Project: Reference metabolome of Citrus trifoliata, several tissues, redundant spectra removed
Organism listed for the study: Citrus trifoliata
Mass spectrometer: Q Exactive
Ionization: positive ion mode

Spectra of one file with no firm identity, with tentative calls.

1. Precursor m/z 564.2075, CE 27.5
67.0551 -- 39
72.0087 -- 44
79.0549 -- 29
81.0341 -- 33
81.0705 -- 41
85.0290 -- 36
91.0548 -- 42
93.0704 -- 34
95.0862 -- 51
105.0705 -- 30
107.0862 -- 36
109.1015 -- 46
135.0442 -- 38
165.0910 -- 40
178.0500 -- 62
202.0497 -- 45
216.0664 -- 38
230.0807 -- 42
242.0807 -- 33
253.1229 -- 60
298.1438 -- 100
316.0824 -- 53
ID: Ion formula probably C27H34NO12+.
Annotated peaks: 67.0551: C5H7+ | 72.0087: C2H2NO2+ | 79.0549: C6H7+ | 81.0341: C5H5O+ | 81.0705: C6H9+ | 85.0290: C4H5O2+ | 91.0548: C7H7+ | 93.0704: C7H9+ | 95.0862: C7H11+ | 105.0705: C8H9+ | 107.0862: C8H11+ | 109.1015: C8H13+ | 135.0442: C8H7O2+ | 165.0910: C10H13O2+ | 178.0500: C9H8NO3+ | 202.0497: C11H8NO3+ | 216.0664: C12H10NO3+ | 230.0807: C13H12NO3+ | 242.0807: C14H12NO3+ | 253.1229: C17H17O2+ | 298.1438: C18H20NO3+ | 316.0824: C16H14NO6+

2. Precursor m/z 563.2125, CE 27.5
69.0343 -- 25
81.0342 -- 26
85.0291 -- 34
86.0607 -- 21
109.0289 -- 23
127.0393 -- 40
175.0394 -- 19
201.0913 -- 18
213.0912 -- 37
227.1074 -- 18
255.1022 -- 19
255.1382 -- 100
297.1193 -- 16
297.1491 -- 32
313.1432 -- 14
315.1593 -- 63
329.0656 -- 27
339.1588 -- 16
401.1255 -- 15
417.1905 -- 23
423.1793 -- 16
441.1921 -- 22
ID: Likely formula C28H34O12 ([M+H]+, ion C28H35O12+).
Annotated peaks: 69.0343: C4H5O+ | 81.0342: C5H5O+ | 85.0291: C4H5O2+ | 109.0289: C6H5O2+ | 127.0393: C6H7O3+ | 175.0394: C10H7O3+ | 201.0913: C13H13O2+ | 213.0912: C14H13O2+ | 227.1074: C15H15O2+ | 255.1022: C16H15O3+ | 255.1382: C17H19O2+ | 297.1193: C11H21O9+ | 297.1491: C19H21O3+ | 313.1432: C19H21O4+ | 315.1593: C19H23O4+ | 329.0656: C17H13O7+ | 339.1588: C21H23O4+ | 417.1905: C23H29O7+ | 441.1921: C25H29O7+

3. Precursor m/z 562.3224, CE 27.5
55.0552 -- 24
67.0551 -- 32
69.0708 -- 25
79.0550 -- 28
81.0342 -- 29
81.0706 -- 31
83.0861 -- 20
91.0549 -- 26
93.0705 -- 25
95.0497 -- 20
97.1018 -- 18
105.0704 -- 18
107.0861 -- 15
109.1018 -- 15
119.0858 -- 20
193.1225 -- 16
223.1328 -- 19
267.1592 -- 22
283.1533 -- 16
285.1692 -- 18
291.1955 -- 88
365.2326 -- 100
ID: Likely formula C27H44O11 ([M+NH4]+, ion C27H48NO11+).
Annotated peaks: 55.0552: C4H7+ | 67.0551: C5H7+ | 69.0708: C5H9+ | 79.0550: C6H7+ | 81.0342: C5H5O+ | 81.0706: C6H9+ | 83.0861: C6H11+ | 91.0549: C7H7+ | 93.0705: C7H9+ | 95.0497: C6H7O+ | 97.1018: C7H13+ | 105.0704: C8H9+ | 107.0861: C8H11+ | 109.1018: C8H13+ | 119.0858: C9H11+ | 193.1225: C12H17O2+ | 223.1328: C13H19O3+ | 267.1592: C15H23O4+ | 285.1692: C15H25O5+ | 291.1955: C18H27O3+ | 365.2326: C21H33O5+

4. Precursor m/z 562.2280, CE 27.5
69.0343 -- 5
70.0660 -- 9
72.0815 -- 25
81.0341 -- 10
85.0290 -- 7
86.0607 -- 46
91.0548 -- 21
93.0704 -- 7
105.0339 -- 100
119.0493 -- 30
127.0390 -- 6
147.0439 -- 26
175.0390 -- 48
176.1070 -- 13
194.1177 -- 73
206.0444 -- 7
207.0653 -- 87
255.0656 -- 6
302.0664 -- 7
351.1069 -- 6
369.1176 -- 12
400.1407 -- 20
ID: Likely formula C28H35NO11 ([M+H]+, ion C28H36NO11+).
Annotated peaks: 69.0343: C4H5O+ | 70.0660: C4H8N+ | 72.0815: C4H10N+ | 81.0341: C5H5O+ | 85.0290: C4H5O2+ | 86.0607: C4H8NO+ | 91.0548: C7H7+ | 93.0704: C7H9+ | 105.0339: C7H5O+ | 119.0493: C8H7O+ | 127.0390: C6H7O3+ | 147.0439: C9H7O2+ | 175.0390: C10H7O3+ | 176.1070: C11H14NO+ | 194.1177: C11H16NO2+ | 206.0444: C10H8NO4+ | 207.0653: C11H11O4+ | 255.0656: C15H11O4+ | 302.0664: C15H12NO6+ | 351.1069: C17H19O8+ | 369.1176: C17H21O9+ | 400.1407: C21H22NO7+

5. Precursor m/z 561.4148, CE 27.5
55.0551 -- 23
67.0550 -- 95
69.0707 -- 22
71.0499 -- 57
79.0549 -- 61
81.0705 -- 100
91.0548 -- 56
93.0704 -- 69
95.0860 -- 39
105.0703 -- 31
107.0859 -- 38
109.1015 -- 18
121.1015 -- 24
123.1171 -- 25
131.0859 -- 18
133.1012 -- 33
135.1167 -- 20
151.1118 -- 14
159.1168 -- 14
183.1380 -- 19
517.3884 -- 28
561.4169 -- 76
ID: Ion formula probably C34H57O6+.
Annotated peaks: 55.0551: C4H7+ | 67.0550: C5H7+ | 69.0707: C5H9+ | 71.0499: C4H7O+ | 79.0549: C6H7+ | 81.0705: C6H9+ | 91.0548: C7H7+ | 93.0704: C7H9+ | 95.0860: C7H11+ | 105.0703: C8H9+ | 107.0859: C8H11+ | 109.1015: C8H13+ | 121.1015: C9H13+ | 123.1171: C9H15+ | 131.0859: C10H11+ | 133.1012: C10H13+ | 135.1167: C10H15+ | 151.1118: C10H15O+ | 159.1168: C12H15+ | 183.1380: C11H19O2+ | 517.3884: C32H53O5+ (loss of C2H4O) | 561.4169: C34H57O6+ (precursor)

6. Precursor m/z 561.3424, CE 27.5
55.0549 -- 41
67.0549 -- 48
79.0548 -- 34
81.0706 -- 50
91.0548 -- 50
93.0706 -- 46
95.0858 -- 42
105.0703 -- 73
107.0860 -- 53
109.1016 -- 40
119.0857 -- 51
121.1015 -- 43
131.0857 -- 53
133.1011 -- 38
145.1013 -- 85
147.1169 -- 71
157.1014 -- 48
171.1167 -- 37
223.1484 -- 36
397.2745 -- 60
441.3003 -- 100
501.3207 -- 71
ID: Small ions: 171.1167 C13H15+, 157.1014 C12H13+, 147.1169 C11H15+, 145.1013 C11H13+, 133.1011 C10H13+, 131.0857 C10H11+, 121.1015 C9H13+, 119.0857 C9H11+, 109.1016 C8H13+, 107.0860 C8H11+, 105.0703 C8H9+, 95.0858 C7H11+, 91.0548 C7H7+, 79.0548 C6H7+. Commonly read as 91.0548 (benzyl or tropylium), though other structures fit. No formula scored well. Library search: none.

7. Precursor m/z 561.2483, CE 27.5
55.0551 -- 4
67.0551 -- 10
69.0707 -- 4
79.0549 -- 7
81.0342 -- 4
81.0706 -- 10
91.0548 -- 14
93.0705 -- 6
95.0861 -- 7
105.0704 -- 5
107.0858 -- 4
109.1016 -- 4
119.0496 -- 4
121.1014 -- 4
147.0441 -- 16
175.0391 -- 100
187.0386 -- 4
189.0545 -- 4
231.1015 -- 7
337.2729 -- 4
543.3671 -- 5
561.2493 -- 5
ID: Formula candidates: C33H37O8+ 0.75. Top candidate: [M+H]+ of C33H36O8. Under C33H37O8+: fragments: 231.1015 C14H15O3+, 189.0545 C11H9O3+, 175.0391 C10H7O3+, 147.0441 C9H7O2+, 105.0704 C8H9+, 95.0861 C7H11+, 93.0705 C7H9+, 91.0548 C7H7+, 81.0706 C6H9+, 79.0549 C6H7+, 69.0707 C5H9+, 67.0551 C5H7+. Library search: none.

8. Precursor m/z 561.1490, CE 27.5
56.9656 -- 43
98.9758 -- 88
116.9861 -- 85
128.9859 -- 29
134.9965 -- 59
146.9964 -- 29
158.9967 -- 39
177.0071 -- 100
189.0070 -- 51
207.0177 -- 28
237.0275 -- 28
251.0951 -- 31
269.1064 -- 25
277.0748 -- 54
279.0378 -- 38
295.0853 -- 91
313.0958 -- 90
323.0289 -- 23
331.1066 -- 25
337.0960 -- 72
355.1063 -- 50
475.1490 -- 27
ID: Mass differences fit C3H2O3 to 475.1490. No formula scored well. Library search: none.

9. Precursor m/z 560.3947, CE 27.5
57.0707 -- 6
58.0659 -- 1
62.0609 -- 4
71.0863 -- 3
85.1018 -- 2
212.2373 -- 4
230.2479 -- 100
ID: Ion formula probably C33H54NO6+.
Annotated peaks: 57.0707: C4H9+ | 62.0609: C2H8NO+ | 230.2479: C14H32NO+

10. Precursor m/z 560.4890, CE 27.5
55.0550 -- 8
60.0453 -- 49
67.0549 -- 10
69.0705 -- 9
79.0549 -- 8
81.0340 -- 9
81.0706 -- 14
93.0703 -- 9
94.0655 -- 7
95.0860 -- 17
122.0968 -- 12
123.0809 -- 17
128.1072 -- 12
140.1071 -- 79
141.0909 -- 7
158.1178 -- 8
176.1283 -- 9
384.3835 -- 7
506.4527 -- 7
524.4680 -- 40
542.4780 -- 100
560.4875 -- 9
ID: Mass differences fit 2 H2O to 524.4680. Small ions: 158.1178 C8H16NO2+, 141.0909 C8H13O2+, 140.1071 C8H14NO+, 128.1072 C7H14NO+, 123.0809 C8H11O+, 122.0968 C8H12N+, 95.0860 C7H11+, 94.0655 C6H8N+, 93.0703 C7H9+, 81.0340 C5H5O+. No formula scored well. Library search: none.

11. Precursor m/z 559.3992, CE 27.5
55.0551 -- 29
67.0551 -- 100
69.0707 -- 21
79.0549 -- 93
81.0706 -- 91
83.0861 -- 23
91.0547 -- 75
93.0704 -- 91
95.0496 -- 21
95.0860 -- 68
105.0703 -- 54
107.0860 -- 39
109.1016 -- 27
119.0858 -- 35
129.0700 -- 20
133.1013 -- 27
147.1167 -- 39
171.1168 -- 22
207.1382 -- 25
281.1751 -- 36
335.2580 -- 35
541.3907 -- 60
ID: Ion formula probably C34H55O6+.
Annotated peaks: 55.0551: C4H7+ | 67.0551: C5H7+ | 69.0707: C5H9+ | 79.0549: C6H7+ | 81.0706: C6H9+ | 83.0861: C6H11+ | 91.0547: C7H7+ | 93.0704: C7H9+ | 95.0496: C6H7O+ | 95.0860: C7H11+ | 105.0703: C8H9+ | 107.0860: C8H11+ | 109.1016: C8H13+ | 119.0858: C9H11+ | 129.0700: C10H9+ | 133.1013: C10H13+ | 147.1167: C11H15+ | 171.1168: C13H15+ | 207.1382: C13H19O2+ | 281.1751: C16H25O4+ | 335.2580: C21H35O3+ | 541.3907: C34H53O5+ (loss of H2O)

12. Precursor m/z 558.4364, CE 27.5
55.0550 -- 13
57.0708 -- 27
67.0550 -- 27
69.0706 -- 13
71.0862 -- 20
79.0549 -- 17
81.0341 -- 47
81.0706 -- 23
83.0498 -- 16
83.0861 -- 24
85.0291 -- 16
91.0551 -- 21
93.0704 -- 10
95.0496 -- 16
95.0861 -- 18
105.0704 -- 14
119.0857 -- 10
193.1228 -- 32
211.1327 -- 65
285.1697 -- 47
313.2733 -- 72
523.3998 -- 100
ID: Ion formula probably C31H60NO7+.
Annotated peaks: 55.0550: C4H7+ | 57.0708: C4H9+ | 67.0550: C5H7+ | 69.0706: C5H9+ | 71.0862: C5H11+ | 79.0549: C6H7+ | 81.0341: C5H5O+ | 81.0706: C6H9+ | 83.0498: C5H7O+ | 83.0861: C6H11+ | 85.0291: C4H5O2+ | 91.0551: C7H7+ | 93.0704: C7H9+ | 95.0496: C6H7O+ | 95.0861: C7H11+ | 105.0704: C8H9+ | 119.0857: C9H11+ | 193.1228: C12H17O2+ | 211.1327: C12H19O3+ | 285.1697: C15H25O5+ | 313.2733: C19H37O3+ | 523.3998: C31H55O6+ (loss of H2O + NH3)

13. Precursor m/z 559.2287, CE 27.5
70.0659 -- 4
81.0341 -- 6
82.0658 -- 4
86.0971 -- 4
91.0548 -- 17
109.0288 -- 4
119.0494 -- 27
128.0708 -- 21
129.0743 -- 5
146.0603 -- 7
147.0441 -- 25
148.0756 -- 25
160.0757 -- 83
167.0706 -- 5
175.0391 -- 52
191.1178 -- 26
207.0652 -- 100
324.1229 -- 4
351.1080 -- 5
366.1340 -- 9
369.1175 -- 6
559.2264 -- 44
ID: Likely formula C28H34N2O10 ([M+H]+, ion C28H35N2O10+).
Annotated peaks: 81.0341: C5H5O+ | 82.0658: C5H8N+ | 86.0971: C5H12N+ | 91.0548: C7H7+ | 119.0494: C8H7O+ | 128.0708: C6H10NO2+ | 146.0603: C9H8NO+ | 147.0441: C9H7O2+ | 148.0756: C9H10NO+ | 160.0757: C10H10NO+ | 167.0706: C9H11O3+ | 175.0391: C10H7O3+ | 191.1178: C11H15N2O+ | 207.0652: C11H11O4+ | 351.1080: C17H19O8+ | 366.1340: C21H20NO5+ | 369.1175: C17H21O9+ | 559.2264: C28H35N2O10+ (precursor)
Possible structures for C28H34N2O10 [M+H]+ (probability): CNCCc1c[nH]c2ccc(OC3OC(COC(=O)C=Cc4cc(OC)c(O)c(OC)c4)C(O)C(O)C3O)cc12 (in silico): 0.16 | something else: 0.84

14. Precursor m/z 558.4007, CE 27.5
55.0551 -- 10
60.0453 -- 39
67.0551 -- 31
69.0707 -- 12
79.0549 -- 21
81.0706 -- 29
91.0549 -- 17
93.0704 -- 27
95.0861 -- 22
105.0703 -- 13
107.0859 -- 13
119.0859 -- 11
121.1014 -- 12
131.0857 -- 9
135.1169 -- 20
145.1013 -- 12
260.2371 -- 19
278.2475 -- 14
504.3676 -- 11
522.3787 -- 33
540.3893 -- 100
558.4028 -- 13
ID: Ion formula probably C30H56NO8+. The call may need more than this one scan.
Annotated peaks: 55.0551: C4H7+ | 67.0551: C5H7+ | 69.0707: C5H9+ | 79.0549: C6H7+ | 81.0706: C6H9+ | 91.0549: C7H7+ | 93.0704: C7H9+ | 95.0861: C7H11+ | 105.0703: C8H9+ | 107.0859: C8H11+ | 119.0859: C9H11+ | 121.1014: C9H13+ | 131.0857: C10H11+ | 135.1169: C10H15+ | 145.1013: C11H13+ | 260.2371: C18H30N+ | 278.2475: C18H32NO+ | 504.3676: C30H50NO5+ (loss of 3 H2O) | 522.3787: C30H52NO6+ (loss of 2 H2O) | 540.3893: C30H54NO7+ (loss of H2O) | 558.4028: C30H56NO8+ (precursor)

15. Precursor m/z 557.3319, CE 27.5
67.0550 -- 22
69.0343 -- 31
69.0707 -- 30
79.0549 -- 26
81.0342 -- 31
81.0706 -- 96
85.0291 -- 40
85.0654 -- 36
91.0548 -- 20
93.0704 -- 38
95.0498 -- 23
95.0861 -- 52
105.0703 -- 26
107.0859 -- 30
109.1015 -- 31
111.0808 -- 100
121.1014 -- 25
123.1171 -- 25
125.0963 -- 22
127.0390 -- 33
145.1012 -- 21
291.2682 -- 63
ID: Likely formula C29H48O10 ([M+H]+, ion C29H49O10+).
Annotated peaks: 67.0550: C5H7+ | 69.0343: C4H5O+ | 69.0707: C5H9+ | 79.0549: C6H7+ | 81.0342: C5H5O+ | 81.0706: C6H9+ | 85.0291: C4H5O2+ | 85.0654: C5H9O+ | 91.0548: C7H7+ | 93.0704: C7H9+ | 95.0498: C6H7O+ | 95.0861: C7H11+ | 105.0703: C8H9+ | 107.0859: C8H11+ | 109.1015: C8H13+ | 111.0808: C7H11O+ | 121.1014: C9H13+ | 123.1171: C9H15+ | 125.0963: C8H13O+ | 127.0390: C6H7O3+ | 145.1012: C11H13+ | 291.2682: C20H35O+

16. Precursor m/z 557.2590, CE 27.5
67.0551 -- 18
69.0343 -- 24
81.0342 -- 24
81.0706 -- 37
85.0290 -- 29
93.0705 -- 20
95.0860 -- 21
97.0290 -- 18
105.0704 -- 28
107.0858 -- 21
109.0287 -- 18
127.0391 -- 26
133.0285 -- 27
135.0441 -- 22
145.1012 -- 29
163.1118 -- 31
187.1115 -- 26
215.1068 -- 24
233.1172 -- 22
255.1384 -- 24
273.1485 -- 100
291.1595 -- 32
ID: Likely formula C27H40O12 ([M+H]+, ion C27H41O12+).
Annotated peaks: 67.0551: C5H7+ | 69.0343: C4H5O+ | 81.0342: C5H5O+ | 81.0706: C6H9+ | 85.0290: C4H5O2+ | 93.0705: C7H9+ | 95.0860: C7H11+ | 97.0290: C5H5O2+ | 105.0704: C8H9+ | 107.0858: C8H11+ | 109.0287: C6H5O2+ | 127.0391: C6H7O3+ | 133.0285: C8H5O2+ | 135.0441: C8H7O2+ | 145.1012: C11H13+ | 163.1118: C11H15O+ | 187.1115: C13H15O+ | 215.1068: C14H15O2+ | 233.1172: C14H17O3+ | 255.1384: C17H19O2+ | 273.1485: C17H21O3+ | 291.1595: C17H23O4+
Possible structures for C27H40O12 [M+H]+ (probability): C=CCC(O)(CC=C)C1(CC=C)OC2(OC3(CO)OC(CO)C(O)C3O)OC2(O)C(O)(CC=C)C1(O)CC=C: 0.07 | C=CCC1(OC2(CO)OC(CO)C(O)C2O)OC(CC=C)(C(=O)O)C(O)(CC=C)C(O)(CC=C)C1(O)CC=C: 0.03 | something else: 0.90

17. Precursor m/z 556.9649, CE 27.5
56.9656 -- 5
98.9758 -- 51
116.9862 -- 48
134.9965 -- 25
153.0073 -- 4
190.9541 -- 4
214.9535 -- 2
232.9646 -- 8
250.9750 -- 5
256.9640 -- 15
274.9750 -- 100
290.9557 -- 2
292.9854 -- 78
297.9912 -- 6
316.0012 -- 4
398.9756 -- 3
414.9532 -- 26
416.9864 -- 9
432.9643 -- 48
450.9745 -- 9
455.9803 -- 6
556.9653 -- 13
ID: Reads as inorganic or metal-containing ion.

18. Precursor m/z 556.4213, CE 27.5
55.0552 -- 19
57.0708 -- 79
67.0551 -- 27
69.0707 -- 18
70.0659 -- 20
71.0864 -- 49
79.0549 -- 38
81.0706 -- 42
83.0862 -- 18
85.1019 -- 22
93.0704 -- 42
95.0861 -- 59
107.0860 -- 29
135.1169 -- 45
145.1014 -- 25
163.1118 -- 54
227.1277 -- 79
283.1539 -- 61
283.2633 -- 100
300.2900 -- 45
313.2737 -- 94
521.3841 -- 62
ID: Mass differences fit H2O + NH3 to 521.3841. Small ions: 163.1118 C11H15O+, 145.1014 C11H13+, 135.1169 C10H15+, 107.0860 C8H11+, 95.0861 C7H11+, 93.0704 C7H9+. No formula scored well. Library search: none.

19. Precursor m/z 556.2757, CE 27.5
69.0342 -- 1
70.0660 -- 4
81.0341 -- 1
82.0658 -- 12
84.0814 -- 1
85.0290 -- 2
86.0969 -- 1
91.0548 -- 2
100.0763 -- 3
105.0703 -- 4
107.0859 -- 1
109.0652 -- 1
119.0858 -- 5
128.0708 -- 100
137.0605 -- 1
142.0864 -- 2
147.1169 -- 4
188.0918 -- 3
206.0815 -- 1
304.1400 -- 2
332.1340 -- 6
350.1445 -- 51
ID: Formula candidates: C27H42NO11+ 0.67. Under C27H42NO11+: peaks explained: 350.1445 C14H24NO9+, 332.1340 C14H22NO8+, 147.1169 C11H15+, 119.0858 C9H11+, 105.0703 C8H9+. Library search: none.

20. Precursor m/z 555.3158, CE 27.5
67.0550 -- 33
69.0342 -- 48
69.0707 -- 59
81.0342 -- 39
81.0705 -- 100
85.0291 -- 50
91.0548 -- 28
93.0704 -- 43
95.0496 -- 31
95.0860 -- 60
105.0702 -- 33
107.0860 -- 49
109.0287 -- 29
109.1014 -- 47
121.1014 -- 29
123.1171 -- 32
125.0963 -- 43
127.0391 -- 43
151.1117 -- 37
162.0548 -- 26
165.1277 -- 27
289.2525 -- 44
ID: Small ions: 165.1277 C11H17O+, 151.1117 C10H15O+, 127.0391 C6H7O3+, 125.0963 C8H13O+, 123.1171 C9H15+, 121.1014 C9H13+, 109.1014 C8H13+, 109.0287 C6H5O2+, 107.0860 C8H11+, 105.0702 C8H9+, 95.0860 C7H11+, 95.0496 C6H7O+, 93.0704 C7H9+, 91.0548 C7H7+. Commonly read as 91.0548 (benzyl or tropylium), though other structures fit. No formula scored well. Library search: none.

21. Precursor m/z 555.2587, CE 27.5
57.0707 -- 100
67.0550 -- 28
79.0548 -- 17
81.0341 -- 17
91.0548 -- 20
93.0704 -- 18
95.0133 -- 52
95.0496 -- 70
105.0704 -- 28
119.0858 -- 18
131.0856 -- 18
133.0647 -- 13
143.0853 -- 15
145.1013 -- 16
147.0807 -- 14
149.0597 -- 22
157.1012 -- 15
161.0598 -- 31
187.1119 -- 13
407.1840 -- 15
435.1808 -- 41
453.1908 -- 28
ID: Likely formula C31H38O9 ([M+H]+, ion C31H39O9+).
Annotated peaks: 57.0707: C4H9+ | 67.0550: C5H7+ | 79.0548: C6H7+ | 81.0341: C5H5O+ | 91.0548: C7H7+ | 93.0704: C7H9+ | 95.0133: C5H3O2+ | 95.0496: C6H7O+ | 105.0704: C8H9+ | 119.0858: C9H11+ | 131.0856: C10H11+ | 133.0647: C9H9O+ | 143.0853: C11H11+ | 145.1013: C11H13+ | 147.0807: C10H11O+ | 149.0597: C9H9O2+ | 157.1012: C12H13+ | 161.0598: C10H9O2+ | 187.1119: C13H15O+ | 435.1808: C26H27O6+ | 453.1908: C26H29O7+

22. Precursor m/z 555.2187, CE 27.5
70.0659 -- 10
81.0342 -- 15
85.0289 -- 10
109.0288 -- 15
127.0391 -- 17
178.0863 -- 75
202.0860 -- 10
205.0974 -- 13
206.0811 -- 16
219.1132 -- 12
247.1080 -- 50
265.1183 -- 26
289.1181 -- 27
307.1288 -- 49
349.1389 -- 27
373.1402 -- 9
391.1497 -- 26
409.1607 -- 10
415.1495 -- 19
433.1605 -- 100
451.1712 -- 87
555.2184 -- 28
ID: Mass differences fit C6H10O4 to 409.1607. Small ions: 127.0391 C6H7O3+, 109.0288 C6H5O2+, 85.0289 C4H5O2+. Formula candidates: C25H35N2O12+ 0.34. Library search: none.
